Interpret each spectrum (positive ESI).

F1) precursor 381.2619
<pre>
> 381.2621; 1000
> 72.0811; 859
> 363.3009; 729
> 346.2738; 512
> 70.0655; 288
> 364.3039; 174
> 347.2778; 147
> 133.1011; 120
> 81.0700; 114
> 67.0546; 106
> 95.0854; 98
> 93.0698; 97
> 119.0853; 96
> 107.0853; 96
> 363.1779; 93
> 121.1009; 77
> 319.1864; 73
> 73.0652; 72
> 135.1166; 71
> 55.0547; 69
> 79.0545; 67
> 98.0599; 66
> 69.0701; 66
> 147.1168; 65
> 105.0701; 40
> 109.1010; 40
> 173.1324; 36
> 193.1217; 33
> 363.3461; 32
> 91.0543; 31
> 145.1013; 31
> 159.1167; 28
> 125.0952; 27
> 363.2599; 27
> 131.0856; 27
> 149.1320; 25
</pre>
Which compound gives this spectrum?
Small ions: 133.1011 C10H13+, 72.0811 C4H10N+, 70.0655 C4H8N+. Possible markers: 70.0655 (proline immonium). Formula: undetermined. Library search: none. tR 3.7 min.

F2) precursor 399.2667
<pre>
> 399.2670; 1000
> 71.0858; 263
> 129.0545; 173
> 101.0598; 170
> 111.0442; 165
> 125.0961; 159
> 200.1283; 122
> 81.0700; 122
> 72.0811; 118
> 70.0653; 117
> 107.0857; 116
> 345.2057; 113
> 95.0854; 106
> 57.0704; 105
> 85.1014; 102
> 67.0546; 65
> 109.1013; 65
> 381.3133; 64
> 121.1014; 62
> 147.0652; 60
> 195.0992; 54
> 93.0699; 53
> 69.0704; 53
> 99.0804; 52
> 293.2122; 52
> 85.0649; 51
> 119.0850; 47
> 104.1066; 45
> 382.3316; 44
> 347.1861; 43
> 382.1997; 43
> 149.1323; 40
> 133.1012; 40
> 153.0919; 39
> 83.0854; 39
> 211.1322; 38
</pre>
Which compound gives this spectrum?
Small ions: 81.0700 C6H9+, 72.0811 C4H10N+, 71.0858 C5H11+. Tentative formulas, best first: C21H39N2O3S+ 0.34. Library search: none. tR 3.7 min.

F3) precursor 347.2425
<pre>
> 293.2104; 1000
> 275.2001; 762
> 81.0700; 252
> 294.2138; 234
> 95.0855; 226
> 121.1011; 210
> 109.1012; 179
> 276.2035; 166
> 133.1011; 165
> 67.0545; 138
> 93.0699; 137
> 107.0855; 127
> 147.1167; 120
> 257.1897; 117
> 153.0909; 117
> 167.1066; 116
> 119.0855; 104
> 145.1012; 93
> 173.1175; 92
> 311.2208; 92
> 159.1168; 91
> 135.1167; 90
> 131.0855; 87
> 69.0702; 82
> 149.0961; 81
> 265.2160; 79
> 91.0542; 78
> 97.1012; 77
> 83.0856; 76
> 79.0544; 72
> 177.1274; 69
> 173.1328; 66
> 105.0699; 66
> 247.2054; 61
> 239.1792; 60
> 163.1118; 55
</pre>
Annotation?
Losses from the precursor: 3 H2O to 293.2104. Assigned ions: 293.2104 C18H29O3+, 275.2001 C18H27O2+, 81.0700 C6H9+. Ion C18H35O6+, likely [M+H]+ of C18H34O6; structure open. Likely class: Fatty Acyls. tR 3.7 min.
Candidates for C18H34O6 [M+H]+, with the chance of each: Phloionic acid, O=C(O)CCCCCCCC(O)C(O)CCCCCCCC(=O)O: 0.30; not listed: 0.70

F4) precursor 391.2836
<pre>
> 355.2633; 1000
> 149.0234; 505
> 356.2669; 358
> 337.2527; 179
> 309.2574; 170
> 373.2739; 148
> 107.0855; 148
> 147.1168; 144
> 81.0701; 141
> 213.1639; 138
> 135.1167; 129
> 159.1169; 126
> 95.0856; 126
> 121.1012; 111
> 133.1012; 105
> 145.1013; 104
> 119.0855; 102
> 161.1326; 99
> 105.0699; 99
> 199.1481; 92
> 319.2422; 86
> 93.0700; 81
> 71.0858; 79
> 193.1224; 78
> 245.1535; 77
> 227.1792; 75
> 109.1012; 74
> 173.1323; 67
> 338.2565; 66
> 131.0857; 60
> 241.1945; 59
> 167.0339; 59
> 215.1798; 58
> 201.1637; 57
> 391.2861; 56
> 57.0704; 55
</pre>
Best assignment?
Losses from the precursor: H2O to 373.2739, 2 H2O to 355.2633, 3 H2O to 337.2527. Main product ions: 355.2633 C24H35O2+, 149.0234 C8H5O3+. [M+H]+ of C24H38O4; probably 12-Ketolithocholic acid, CC(CCC(=O)O)C1CCC2C3CCC4CC(O)CCC4(C)C3CC(=O)C12C or a near isomer. Likely class: Steroids and steroid derivatives. tR 3.7 min.
Candidates for C24H38O4 [M+H]+, with the chance of each: 12-Ketolithocholic acid, CC(CCC(=O)O)C1CCC2C3CCC4CC(O)CCC4(C)C3CC(=O)C12C: 0.28; 3beta-Hydroxy-11-oxo-5beta-cholan-24-oic Acid, CC(CCC(=O)O)C1CCC2C3CCC4CC(O)CCC4(C)C3C(=O)CC12C: 0.12; 3alpha,7beta-Dihydroxy-5beta-chol-22-en-24-oic Acid, CC(C=CC(=O)O)C1CCC2C3C(O)CC4CC(O)CCC4(C)C3CCC12C: 0.06; 7beta-Hydroxy-12-oxo-5beta-cholan-24-oic Acid, CC(CCC(=O)O)C1CCC2C3C(O)CC4CCCCC4(C)C3CC(=O)C12C: 0.05; not listed: 0.49

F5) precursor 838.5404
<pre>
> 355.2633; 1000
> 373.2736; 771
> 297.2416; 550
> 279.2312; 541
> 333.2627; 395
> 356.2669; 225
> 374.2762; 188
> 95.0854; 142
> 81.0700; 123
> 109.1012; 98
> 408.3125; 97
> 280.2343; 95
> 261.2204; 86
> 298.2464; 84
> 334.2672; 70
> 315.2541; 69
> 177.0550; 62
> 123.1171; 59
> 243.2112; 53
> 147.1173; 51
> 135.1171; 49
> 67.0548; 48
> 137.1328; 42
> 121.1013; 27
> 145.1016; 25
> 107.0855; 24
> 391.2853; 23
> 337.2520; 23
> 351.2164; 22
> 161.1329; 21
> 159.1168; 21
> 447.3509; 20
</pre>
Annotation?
Small ions: 109.1012 C8H13+, 95.0854 C7H11+, 81.0700 C6H9+. Formula: undetermined. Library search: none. tR 3.8 min.

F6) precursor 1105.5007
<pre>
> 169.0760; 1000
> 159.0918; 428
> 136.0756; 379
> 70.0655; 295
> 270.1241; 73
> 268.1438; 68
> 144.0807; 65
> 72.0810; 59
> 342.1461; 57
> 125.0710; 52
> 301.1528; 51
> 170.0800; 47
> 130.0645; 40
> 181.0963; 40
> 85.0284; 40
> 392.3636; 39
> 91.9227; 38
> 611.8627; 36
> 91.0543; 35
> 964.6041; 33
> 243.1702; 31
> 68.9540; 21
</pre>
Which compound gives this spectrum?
Ion formula probably C55H69N12O13+. This scan alone may not settle the call. tR 3.7 min.

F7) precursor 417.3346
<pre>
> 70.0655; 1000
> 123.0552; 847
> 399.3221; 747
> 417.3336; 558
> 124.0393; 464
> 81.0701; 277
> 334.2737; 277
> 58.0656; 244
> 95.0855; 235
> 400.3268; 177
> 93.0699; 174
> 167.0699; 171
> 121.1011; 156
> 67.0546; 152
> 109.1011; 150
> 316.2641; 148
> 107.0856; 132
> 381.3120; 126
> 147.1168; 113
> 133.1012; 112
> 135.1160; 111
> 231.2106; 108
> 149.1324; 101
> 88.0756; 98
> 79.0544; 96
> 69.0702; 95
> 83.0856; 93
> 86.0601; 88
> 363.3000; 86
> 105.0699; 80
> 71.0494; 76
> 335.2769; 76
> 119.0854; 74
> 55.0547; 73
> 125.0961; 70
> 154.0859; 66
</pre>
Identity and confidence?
Losses from the precursor: 2 H2O to 381.3120. Small ions: 81.0701 C6H9+, 70.0655 C4H8N+, 58.0656 C3H8N+. Possible markers: 70.0655 (proline immonium). Formula: undetermined. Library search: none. tR 3.6 min.

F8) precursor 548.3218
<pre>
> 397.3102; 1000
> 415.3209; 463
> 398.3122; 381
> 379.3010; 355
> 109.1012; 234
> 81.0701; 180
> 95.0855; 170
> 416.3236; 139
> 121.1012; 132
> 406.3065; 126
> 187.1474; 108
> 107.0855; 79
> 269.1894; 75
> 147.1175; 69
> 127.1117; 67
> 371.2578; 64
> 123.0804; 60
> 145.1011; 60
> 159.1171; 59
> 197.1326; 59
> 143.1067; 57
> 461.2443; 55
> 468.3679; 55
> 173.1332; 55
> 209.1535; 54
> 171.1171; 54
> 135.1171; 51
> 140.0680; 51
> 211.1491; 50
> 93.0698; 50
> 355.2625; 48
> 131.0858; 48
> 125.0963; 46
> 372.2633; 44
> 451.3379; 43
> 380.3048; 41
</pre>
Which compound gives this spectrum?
Peaks explained: 379.3010 C24H43OS+, 187.1474 C14H19+, 109.1012 C8H13+, 107.0855 C8H11+, 95.0855 C7H11+, 81.0701 C6H9+. Ion formula probably C27H50NO8S+. tR 3.7 min.

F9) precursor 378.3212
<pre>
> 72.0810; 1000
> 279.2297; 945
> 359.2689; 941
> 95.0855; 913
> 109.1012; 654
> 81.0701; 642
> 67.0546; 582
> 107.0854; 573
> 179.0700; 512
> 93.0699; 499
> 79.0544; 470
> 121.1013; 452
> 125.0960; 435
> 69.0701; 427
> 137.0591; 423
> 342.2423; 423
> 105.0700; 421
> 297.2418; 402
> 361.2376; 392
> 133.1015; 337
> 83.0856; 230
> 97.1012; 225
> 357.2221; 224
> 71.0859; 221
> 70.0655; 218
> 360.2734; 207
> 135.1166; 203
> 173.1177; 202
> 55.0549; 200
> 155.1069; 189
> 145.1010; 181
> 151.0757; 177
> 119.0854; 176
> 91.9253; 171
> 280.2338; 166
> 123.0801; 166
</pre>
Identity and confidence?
Ion formula probably C20H44NO5+. This scan alone may not settle the call. tR 3.7 min.

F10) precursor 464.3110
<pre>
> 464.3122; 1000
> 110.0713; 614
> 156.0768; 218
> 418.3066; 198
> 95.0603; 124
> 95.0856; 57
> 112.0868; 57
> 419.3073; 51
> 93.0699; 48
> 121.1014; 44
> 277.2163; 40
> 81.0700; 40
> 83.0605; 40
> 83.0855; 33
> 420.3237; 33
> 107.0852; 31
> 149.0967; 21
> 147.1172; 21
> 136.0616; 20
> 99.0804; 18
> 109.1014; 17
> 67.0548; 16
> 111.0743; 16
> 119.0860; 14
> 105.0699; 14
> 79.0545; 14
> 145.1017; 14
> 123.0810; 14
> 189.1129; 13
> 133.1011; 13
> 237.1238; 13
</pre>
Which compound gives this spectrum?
Losses from the precursor: CH2O2 to 418.3066. Composition C25H42N3O5+; not identified further. Likely class: Carboxylic acids and derivatives. This scan alone may not settle the call. tR 3.8 min.

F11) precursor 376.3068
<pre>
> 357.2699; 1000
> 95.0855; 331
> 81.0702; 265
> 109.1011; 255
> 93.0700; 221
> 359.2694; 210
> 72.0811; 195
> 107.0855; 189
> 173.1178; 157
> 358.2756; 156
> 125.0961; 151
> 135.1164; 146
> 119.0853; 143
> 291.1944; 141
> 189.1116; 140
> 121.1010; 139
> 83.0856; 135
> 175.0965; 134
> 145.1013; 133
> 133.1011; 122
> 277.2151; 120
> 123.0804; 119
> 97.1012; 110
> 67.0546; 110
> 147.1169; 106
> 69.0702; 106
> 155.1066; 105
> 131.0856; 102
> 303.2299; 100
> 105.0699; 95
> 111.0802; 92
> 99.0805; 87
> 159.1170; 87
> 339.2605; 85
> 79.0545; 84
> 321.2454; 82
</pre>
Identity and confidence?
Small ions: 109.1011 C8H13+, 95.0855 C7H11+, 81.0702 C6H9+. Formula: undetermined. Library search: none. tR 3.8 min.

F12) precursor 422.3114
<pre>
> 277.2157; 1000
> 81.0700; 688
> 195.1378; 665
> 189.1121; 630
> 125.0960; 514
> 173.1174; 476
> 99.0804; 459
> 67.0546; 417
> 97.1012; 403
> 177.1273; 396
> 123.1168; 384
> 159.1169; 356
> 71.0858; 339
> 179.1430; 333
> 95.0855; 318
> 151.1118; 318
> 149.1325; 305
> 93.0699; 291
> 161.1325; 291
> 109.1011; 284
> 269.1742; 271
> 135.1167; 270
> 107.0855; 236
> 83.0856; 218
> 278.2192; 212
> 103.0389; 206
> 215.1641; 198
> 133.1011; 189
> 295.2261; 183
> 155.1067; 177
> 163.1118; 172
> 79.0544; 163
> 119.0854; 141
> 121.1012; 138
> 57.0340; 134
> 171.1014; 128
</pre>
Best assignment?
Probably MG 18:1;O3, C21H40O7, as [M+NH4]+. tR 3.7 min.

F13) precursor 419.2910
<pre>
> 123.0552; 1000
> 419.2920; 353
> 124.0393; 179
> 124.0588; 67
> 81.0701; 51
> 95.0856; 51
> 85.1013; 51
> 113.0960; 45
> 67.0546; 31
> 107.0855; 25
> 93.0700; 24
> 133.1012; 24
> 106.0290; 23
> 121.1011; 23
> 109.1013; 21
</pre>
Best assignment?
Small ions: 95.0856 C7H11+, 85.1013 C6H13+, 81.0701 C6H9+. Tentative formulas, best first: C24H39N2O4+ 0.31. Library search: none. tR 3.7 min.

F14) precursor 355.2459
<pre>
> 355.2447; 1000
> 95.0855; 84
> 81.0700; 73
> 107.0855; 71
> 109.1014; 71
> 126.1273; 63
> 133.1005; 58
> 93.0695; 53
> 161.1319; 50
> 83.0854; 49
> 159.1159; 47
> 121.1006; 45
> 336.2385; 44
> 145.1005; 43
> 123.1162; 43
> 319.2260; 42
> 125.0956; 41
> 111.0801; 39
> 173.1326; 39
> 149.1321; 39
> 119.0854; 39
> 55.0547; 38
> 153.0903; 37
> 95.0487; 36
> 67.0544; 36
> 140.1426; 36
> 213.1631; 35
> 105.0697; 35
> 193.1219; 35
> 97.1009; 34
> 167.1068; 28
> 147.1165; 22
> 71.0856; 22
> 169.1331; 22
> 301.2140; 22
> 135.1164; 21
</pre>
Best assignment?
Losses from the precursor: 2 H2O to 319.2260, 3 H2O to 301.2140. Small ions: 107.0855 C8H11+, 95.0855 C7H11+, 81.0700 C6H9+. Formula: undetermined. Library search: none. tR 3.6 min.

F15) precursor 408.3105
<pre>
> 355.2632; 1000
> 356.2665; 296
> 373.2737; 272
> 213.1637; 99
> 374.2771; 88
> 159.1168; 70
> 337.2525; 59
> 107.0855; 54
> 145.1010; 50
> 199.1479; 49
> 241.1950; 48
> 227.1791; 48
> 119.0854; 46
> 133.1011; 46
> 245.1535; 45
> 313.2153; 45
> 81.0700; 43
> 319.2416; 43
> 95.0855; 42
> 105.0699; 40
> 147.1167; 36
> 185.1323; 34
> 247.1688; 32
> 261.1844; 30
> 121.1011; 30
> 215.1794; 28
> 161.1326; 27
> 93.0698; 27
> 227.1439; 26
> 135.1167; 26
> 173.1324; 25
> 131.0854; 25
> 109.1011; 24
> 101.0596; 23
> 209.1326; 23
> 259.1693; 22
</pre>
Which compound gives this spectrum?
Losses from the precursor: H2O + NH3 to 373.2737. Assigned ions: 373.2737 C24H37O3+, 355.2632 C24H35O2+, 337.2525 C24H33O+, 213.1637 C16H21+, 159.1168 C12H15+, 107.0855 C8H11+. Tentatively 7alpha-hydroxy-3-oxo-5beta-cholan-24-oate, CC(CCC(=O)O)C1CCC2C3C(O)CC4CC(=O)CCC4(C)C3CCC12C or a related isomer (C24H38O4, [M+NH4]+). Likely class: Steroids and steroid derivatives. tR 3.7 min.
Candidates for C24H38O4 [M+NH4]+, with the chance of each: Apocholic acid, CC(CCC(=O)O)C1CCC2=C3CCC4CC(O)CCC4(C)C3CC(O)C21C: 0.30; 7alpha-hydroxy-3-oxo-5beta-cholan-24-oate, CC(CCC(=O)O)C1CCC2C3C(O)CC4CC(=O)CCC4(C)C3CCC12C: 0.12; not listed: 0.58

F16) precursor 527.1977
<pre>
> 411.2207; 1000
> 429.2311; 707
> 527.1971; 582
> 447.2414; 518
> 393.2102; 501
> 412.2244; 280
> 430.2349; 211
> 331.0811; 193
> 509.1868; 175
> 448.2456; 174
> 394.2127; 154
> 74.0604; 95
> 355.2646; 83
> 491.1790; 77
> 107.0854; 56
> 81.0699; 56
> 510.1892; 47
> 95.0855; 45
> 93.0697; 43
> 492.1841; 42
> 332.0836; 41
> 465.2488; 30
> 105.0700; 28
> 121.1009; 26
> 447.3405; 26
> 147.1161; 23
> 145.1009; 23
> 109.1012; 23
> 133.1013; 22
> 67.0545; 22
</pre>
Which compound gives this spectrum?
Losses from the precursor: H2O to 509.1868, SO3 to 447.2414. Small ions: 107.0854 C8H11+, 81.0699 C6H9+, 74.0604 C3H8NO+. Formula: undetermined. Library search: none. tR 3.7 min.

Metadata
Organism or sample type: Mus musculus
Instrument: Q Exactive
Method: C18 UHPLC, Q Exactive, positive mode
Strain: C57BL/6N
Material: feces
Study: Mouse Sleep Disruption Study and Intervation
Keywords: Sleep Disruption
